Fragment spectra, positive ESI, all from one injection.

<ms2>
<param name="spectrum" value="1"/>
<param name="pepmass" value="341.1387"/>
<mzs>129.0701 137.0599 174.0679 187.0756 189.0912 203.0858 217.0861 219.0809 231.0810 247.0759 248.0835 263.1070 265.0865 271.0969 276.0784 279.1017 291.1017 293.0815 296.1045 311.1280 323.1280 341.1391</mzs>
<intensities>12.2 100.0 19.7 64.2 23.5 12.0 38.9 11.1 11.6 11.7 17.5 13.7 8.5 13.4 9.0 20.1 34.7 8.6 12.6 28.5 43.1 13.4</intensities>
<assignment>"C10H9+" "C8H9O2+" "C11H10O2+•" "C12H11O2+" "C12H13O2+" "C16H11+" "C13H13O3+" "C16H11O+" "C17H11O+" "C17H11O2+ (loss of C3H10O3)" "C17H12O2+•" "C18H15O2+ (loss of C2H6O3)" "C17H13O3+ (loss of C3H8O2)" "C16H15O4+ (loss of C4H6O)" "" "C18H15O3+ (loss of C2H6O2)" "C19H15O3+ (loss of CH6O2)" "C18H13O4+ (loss of C2H8O)" "C18H16O4+•" "C19H19O4+ (loss of CH2O)" "C20H19O4+ (loss of H2O)" "precursor"</assignment>
</ms2>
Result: Likely pinoresinol, COc1cc(C2OCC3C(c4ccc(O)c(OC)c4)OCC23)ccc1O (C20H22O6, [M+H-H2O]+). CE 27.5.
Chance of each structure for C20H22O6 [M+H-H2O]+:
- pinoresinol, COc1cc(C2OCC3C(c4ccc(O)c(OC)c4)OCC23)ccc1O: 71%
- COc1cc(C2c3cc(O)c(OC)cc3CC3C(O)OCC23)ccc1O: 8%
- COc1cc(C2c3cc(O)c(OC)cc3C(O)C3COCC23)ccc1O: 7%
- something else: 14%

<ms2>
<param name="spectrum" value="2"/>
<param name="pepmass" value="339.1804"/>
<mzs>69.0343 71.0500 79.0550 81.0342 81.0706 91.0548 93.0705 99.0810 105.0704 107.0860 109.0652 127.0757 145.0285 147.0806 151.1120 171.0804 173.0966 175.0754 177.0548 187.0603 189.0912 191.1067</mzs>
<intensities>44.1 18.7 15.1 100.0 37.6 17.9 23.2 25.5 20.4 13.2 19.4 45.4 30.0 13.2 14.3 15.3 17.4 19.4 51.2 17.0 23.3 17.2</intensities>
<assignment>"C4H5O+" "C4H7O+" "C6H7+" "C5H5O+" "C6H9+" "C7H7+" "C7H9+" "C6H11O+" "C8H9+" "C8H11+" "C7H9O+" "C7H11O2+" "C9H5O2+" "C10H11O+" "C10H15O+" "C12H11O+" "C12H13O+" "C11H11O2+" "C10H9O3+" "C8H11O5+" "C12H13O2+" "C12H15O2+"</assignment>
</ms2>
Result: Ion C18H27O6+, likely [M+H]+ of C18H26O6; structure open. CE 27.5.

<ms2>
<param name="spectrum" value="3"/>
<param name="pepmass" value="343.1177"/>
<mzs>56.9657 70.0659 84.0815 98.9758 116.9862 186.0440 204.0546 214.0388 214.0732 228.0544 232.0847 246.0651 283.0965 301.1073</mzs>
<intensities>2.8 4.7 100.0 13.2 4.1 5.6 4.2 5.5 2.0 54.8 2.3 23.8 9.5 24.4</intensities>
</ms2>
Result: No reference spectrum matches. No confident formula. Mass differences fit C2H2O to 301.1073. Low-mass fragments fit 84.0815 C5H10N+. CE 27.5.

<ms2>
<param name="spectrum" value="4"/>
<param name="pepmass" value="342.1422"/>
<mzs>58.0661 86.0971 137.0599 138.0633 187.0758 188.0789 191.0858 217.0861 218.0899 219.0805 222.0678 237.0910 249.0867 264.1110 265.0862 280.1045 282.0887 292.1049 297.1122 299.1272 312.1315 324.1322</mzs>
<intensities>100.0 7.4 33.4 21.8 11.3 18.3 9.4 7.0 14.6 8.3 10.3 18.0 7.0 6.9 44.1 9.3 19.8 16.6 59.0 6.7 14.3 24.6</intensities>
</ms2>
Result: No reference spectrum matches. No confident formula. Mass differences fit H2O to 324.1322, CH2O to 312.1315. Low-mass fragments fit 86.0971 C5H12N+. CE 27.5.

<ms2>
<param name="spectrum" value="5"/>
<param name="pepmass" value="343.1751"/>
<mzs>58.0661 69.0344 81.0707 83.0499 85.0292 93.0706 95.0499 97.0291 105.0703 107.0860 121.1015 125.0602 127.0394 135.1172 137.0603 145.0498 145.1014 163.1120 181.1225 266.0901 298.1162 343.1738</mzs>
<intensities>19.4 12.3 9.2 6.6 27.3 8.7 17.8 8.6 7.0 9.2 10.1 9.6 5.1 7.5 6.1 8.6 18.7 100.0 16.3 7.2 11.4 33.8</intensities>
<assignment>"" "C4H5O+" "C6H9+" "C5H7O+" "C4H5O2+" "C7H9+" "C6H7O+" "C5H5O2+" "C8H9+" "C8H11+" "C9H13+" "C7H9O2+" "C6H7O3+" "C10H15+" "C8H9O2+" "C6H9O4+" "C11H13+" "C11H15O+" "C11H17O2+" "" "" "precursor"</assignment>
</ms2>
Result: Ion C17H27O7+, likely [M+H]+ of C17H26O7; structure open. CE 27.5.
Chance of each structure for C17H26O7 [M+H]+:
- Jasmolone glucoside, CCC=CCC1=C(C)C(OC2OC(CO)C(O)C(O)C2O)CC1=O: 13%
- something else: 87%

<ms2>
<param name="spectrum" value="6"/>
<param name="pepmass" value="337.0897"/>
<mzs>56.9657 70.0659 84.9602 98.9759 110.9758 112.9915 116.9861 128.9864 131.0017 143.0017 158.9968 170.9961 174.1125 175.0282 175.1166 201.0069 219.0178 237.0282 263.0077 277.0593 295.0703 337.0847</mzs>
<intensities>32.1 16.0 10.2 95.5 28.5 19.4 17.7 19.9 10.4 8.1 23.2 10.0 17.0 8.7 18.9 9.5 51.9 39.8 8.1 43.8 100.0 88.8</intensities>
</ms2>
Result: Probably not a sample metabolite as such: calcium adduct ion, CaC8H22N2O8Na+. CE 27.5.

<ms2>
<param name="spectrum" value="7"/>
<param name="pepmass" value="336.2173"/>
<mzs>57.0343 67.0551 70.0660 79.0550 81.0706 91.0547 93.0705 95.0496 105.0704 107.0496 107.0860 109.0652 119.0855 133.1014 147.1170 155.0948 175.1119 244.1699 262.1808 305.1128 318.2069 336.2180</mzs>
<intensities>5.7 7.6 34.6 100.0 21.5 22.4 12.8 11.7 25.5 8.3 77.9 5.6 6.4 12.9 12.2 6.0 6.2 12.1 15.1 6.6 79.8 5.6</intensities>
<assignment>"C3H5O+" "C5H7+" "C4H8N+" "C6H7+" "C6H9+" "C7H7+" "C7H9+" "C6H7O+" "C8H9+" "C7H7O+" "C8H11+" "C7H9O+" "C9H11+" "C10H13+" "C11H15+" "" "C12H15O+" "C16H22NO+ (loss of C3H8O3)" "C16H24NO2+ (loss of C3H6O2)" "" "C19H28NO3+ (loss of H2O)" "precursor"</assignment>
</ms2>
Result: Ion C19H30NO4+, likely [M+H]+ of C19H29NO4; structure open. CE 27.5.

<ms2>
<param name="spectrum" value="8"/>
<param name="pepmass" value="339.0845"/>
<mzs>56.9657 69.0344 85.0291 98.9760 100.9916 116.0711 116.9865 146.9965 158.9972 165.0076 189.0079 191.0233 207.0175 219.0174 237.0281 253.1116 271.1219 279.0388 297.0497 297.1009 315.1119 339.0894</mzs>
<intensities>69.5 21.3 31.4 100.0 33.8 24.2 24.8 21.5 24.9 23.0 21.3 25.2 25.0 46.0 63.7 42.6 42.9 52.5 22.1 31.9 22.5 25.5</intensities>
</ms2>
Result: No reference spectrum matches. No confident formula. Low-mass fragments fit 116.0711 C5H10NO2+, 85.0291 C4H5O2+. CE 27.5.

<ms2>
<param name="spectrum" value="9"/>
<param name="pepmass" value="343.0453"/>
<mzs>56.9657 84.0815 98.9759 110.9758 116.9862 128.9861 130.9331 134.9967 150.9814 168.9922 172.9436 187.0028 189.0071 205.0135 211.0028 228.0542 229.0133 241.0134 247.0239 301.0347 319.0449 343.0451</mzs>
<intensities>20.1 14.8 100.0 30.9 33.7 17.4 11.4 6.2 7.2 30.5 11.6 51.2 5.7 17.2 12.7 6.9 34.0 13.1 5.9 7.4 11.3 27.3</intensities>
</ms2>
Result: Probably not a sample metabolite as such: calcium adduct ion, CaC11H15N2O8+. CE 27.5.

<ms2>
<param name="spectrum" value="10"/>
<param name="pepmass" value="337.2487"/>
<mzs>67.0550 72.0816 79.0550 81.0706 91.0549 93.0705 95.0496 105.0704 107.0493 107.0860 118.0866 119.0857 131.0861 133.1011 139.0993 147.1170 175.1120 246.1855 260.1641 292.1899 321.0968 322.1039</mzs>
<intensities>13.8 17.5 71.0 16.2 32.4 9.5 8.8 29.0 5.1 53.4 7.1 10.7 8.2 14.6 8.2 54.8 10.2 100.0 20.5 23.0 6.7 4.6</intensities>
<assignment>"C5H7+" "C4H10N+" "C6H7+" "C6H9+" "C7H7+" "C7H9+" "C6H7O+" "C8H9+" "C7H7O+" "C8H11+" "C5H12NO2+" "C9H11+" "C10H11+" "C10H13+" "" "C11H15+" "C12H15O+" "C16H24NO+ (loss of C3H9NO2)" "" "" "" ""</assignment>
</ms2>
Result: Ion formula probably C19H33N2O3+. CE 27.5.
Chance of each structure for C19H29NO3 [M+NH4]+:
- CC12CCC3C(CCC4CC(O)CCC43C)C1CC(=NO)C2=O: 10%
- something else: 90%

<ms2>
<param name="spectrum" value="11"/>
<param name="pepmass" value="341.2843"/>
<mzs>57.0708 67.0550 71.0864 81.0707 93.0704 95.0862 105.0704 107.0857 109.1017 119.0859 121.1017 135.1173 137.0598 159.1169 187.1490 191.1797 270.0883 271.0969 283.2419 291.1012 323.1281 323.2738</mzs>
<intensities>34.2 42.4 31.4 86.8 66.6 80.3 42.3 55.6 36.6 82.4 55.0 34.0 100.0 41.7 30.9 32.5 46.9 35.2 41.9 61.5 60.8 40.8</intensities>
<assignment>"C4H9+" "C5H7+" "C5H11+" "C6H9+" "C7H9+" "C7H11+" "C8H9+" "C8H11+" "C8H13+" "C9H11+" "C9H13+" "C10H15+" "" "C12H15+" "C14H19+" "C14H23+" "" "" "C21H31+ (loss of C3H6O)" "" "" "C24H35+ (loss of H2O)"</assignment>
</ms2>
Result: Ion formula probably C24H37O+. CE 27.5.

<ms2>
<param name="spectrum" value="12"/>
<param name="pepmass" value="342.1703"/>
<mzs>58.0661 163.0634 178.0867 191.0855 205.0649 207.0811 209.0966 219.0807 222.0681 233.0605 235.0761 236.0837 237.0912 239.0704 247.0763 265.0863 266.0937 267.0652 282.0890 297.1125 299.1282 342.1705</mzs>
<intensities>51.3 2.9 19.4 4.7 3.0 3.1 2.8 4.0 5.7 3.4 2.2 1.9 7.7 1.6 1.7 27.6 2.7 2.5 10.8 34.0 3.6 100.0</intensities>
<assignment>"C3H8N+" "" "C10H12NO2+" "C15H11+" "" "C15H11O+" "C15H13O+" "" "C15H10O2+•" "" "" "" "C16H13O2+" "" "" "C17H13O3+ (loss of C3H11NO)" "" "" "C17H14O4+•" "C18H17O4+ (loss of C2H7N)" "C18H19O4+ (loss of C2H5N)" "precursor"</assignment>
</ms2>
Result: Ion formula C20H24NO4+; adduct and structure open. CE 27.5.
Chance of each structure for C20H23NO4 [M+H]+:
- Magnoflorine, COc1cc2c3c(c1[O-])-c1c(ccc(OC)c1O)CC3[N+](C)(C)CC2: 30%
- something else: 70%

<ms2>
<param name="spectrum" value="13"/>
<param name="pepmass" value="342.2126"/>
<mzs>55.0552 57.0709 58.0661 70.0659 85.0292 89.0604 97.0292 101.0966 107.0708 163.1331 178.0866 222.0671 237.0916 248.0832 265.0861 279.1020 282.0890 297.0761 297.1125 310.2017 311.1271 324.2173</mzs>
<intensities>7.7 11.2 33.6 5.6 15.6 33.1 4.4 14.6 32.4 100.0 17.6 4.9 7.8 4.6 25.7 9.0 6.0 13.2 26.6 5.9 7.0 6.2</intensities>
<assignment>"C4H7+" "C4H9+" "" "" "C4H5O2+" "C4H9O2+" "C5H5O2+" "C6H13O+" "C4H11O3+" "C8H19O3+" "C10H12NO2+" "" "" "" "" "" "" "" "" "" "" ""</assignment>
</ms2>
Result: Ion formula probably C14H32NO8+. CE 27.5.

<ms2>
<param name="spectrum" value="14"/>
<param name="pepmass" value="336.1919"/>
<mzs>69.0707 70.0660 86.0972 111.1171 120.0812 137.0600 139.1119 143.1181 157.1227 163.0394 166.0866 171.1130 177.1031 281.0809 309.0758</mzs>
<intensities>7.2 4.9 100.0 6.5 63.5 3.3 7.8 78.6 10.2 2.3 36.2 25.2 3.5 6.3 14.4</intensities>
<assignment>"C5H9+" "C4H8N+" "C5H12N+" "C8H15+" "C8H10N+" "" "C9H15O+" "C7H15N2O+" "C9H17O2+" "" "C9H12NO2+" "C8H15N2O2+" "" "" ""</assignment>
</ms2>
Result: [M+H]+ of C17H25N3O4; a weak lead is Gly-Leu-Phe, CC(C)CC(NC(=O)CN)C(=O)NC(Cc1ccccc1)C(=O)O or something close to it. CE 27.5.
Chance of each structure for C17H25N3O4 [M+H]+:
- Gly-Ile-Phe, CCC(C)C(NC(=O)CN)C(=O)NC(Cc1ccccc1)C(=O)O: 22%
- Gly-Leu-Phe, CC(C)CC(NC(=O)CN)C(=O)NC(Cc1ccccc1)C(=O)O: 19%
- something else: 59%

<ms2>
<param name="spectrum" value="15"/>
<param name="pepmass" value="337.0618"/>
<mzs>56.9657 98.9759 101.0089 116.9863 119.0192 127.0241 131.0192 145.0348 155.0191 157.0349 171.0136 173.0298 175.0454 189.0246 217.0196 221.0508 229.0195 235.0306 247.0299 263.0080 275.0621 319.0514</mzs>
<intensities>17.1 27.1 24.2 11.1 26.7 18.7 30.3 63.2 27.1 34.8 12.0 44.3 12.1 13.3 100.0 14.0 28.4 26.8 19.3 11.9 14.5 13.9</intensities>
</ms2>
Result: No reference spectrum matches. No confident formula. Mass differences fit H2O to 319.0514. CE 27.5.

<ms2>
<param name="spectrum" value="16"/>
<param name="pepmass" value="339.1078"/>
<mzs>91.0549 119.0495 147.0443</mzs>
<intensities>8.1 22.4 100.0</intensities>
<assignment>"C7H7+" "C8H7O+" "C9H7O2+"</assignment>
</ms2>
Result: Tentatively O=C(C=Cc1ccc(O)cc1)OC1CC(O)(C(=O)O)CC(O)C1O (C16H18O8, [M+H]+). CE 27.5.
Chance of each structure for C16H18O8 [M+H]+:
- O=C(C=Cc1ccc(O)cc1)OC1CC(O)(C(=O)O)CC(O)C1O: 51%
- 4-P-Coumaroylquinic acid, O=C(C=Cc1ccc(O)cc1)OC1C(O)CC(O)(C(=O)O)CC1O: 12%
- something else: 37%

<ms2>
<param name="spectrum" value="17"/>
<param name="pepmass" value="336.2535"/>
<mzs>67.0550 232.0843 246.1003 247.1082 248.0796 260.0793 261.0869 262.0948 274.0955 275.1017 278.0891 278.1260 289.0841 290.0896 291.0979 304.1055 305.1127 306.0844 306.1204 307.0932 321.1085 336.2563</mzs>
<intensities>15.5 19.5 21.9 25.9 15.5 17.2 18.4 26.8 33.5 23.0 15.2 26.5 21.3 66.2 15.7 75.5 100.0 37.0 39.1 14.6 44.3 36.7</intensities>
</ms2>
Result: Ion formula probably C20H34NO3+. Much of the strong signal is not assigned to this ion. CE 27.5.

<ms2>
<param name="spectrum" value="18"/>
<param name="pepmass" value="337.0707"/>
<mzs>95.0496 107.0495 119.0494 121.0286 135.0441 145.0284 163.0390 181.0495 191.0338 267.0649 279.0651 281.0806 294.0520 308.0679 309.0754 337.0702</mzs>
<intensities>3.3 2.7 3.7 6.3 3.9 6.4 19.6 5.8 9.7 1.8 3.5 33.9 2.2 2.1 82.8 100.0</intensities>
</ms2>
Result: Ion C19H13O6+, likely [M+H]+ of C19H12O6; structure open. CE 27.5.

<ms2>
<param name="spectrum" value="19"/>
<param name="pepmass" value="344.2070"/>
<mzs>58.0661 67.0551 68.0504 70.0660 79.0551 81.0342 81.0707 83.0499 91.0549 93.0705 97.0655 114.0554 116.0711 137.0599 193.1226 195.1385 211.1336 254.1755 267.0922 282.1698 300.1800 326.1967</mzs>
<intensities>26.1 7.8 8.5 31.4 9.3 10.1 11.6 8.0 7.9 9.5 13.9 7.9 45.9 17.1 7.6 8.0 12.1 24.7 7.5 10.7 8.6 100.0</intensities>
<assignment>"C3H8N+" "C5H7+" "C4H6N+" "C4H8N+" "C6H7+" "C5H5O+" "C6H9+" "C5H7O+" "C7H7+" "C7H9+" "C6H9O+" "C5H8NO2+" "C5H10NO2+" "C8H9O2+" "C12H17O2+" "C12H19O2+" "C12H19O3+" "C14H24NO3+ (loss of C3H6O3)" "" "C15H24NO4+ (loss of C2H6O2)" "" "C17H28NO5+ (loss of H2O)"</assignment>
</ms2>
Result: Ion C17H30NO6+, likely [M+H]+ of C17H29NO6; structure open. CE 27.5.

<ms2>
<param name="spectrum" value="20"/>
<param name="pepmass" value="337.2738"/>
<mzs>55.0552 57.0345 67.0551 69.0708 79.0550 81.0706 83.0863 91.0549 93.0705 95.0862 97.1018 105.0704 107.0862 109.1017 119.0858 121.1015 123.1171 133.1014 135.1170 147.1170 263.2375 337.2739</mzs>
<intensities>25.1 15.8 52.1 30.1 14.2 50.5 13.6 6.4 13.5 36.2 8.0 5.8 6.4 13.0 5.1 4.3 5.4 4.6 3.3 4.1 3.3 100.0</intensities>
<assignment>"C4H7+" "C3H5O+" "C5H7+" "C5H9+" "C6H7+" "C6H9+" "C6H11+" "C7H7+" "C7H9+" "C7H11+" "C7H13+" "C8H9+" "C8H11+" "C8H13+" "C9H11+" "C9H13+" "C9H15+" "C10H13+" "C10H15+" "C11H15+" "C18H31O+ (loss of C3H6O2)" "precursor"</assignment>
</ms2>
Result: Probably MG 18:2, C21H38O4, as [M+H-H2O]+. CE 27.5.

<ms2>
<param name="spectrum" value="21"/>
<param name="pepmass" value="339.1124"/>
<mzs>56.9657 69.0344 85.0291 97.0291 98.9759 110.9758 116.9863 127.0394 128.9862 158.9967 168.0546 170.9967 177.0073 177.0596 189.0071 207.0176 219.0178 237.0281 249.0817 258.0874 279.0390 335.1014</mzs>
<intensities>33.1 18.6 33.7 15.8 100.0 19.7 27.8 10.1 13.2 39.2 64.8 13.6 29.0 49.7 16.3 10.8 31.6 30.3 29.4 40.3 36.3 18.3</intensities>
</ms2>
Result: Probably not a sample metabolite as such: calcium adduct ion, CaC16H22NO3Na+. CE 27.5.

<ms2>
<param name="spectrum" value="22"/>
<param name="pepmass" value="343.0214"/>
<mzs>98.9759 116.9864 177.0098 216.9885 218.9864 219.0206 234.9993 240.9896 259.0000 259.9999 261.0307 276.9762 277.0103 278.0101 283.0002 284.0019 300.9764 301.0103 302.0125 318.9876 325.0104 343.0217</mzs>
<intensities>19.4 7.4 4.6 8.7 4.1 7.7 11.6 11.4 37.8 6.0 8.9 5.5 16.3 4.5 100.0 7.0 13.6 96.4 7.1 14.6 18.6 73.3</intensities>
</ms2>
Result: Reads as metal adduct ion. CE 27.5.

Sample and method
Source given for the study: Zanthoxylum armatum
Acquired on: Q Exactive
Study: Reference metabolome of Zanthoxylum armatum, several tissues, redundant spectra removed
